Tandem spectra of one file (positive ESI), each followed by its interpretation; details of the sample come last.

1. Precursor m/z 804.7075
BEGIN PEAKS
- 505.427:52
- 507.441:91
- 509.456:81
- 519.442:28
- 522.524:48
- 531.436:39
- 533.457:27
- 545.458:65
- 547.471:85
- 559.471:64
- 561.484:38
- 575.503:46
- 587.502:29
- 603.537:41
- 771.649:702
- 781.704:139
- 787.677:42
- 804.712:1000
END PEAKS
The ion is C50H94NO6+. This scan alone may not settle the call. Eluted at 586 s.

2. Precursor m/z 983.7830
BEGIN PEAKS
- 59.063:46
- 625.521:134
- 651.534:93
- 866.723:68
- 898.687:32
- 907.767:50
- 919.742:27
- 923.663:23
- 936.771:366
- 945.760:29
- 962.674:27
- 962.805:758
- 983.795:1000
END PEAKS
Best ion formula, uncertain: C63H103N2O6+. This ion alone may not settle the call. Eluted at 584 s.

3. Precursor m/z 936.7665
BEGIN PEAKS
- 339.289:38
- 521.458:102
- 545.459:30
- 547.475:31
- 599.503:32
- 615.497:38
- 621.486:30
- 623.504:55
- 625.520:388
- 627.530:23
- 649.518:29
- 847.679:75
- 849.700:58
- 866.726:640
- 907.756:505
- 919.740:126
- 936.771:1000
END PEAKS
Best ion formula, uncertain: C59H102NO7+. Eluted at 583 s.
Peaks: m/z 936.771 C59H102NO7+ precursor; m/z 919.740 C59H99O7+ (NH3 lost); m/z 907.756 C58H101NO6+•; m/z 866.726 C55H96NO6+ (C4H6O lost); m/z 849.700 C55H93O6+ (C4H9NO lost); m/z 847.679 C55H91O6+ (C4H11NO lost); m/z 649.518 C43H69O4+; m/z 625.520 C41H69O4+; m/z 623.504 C41H67O4+; m/z 621.486 C41H65O4+; m/z 615.497 C39H67O5+; m/z 599.503 C39H67O4+; m/z 339.289 C21H39O3+

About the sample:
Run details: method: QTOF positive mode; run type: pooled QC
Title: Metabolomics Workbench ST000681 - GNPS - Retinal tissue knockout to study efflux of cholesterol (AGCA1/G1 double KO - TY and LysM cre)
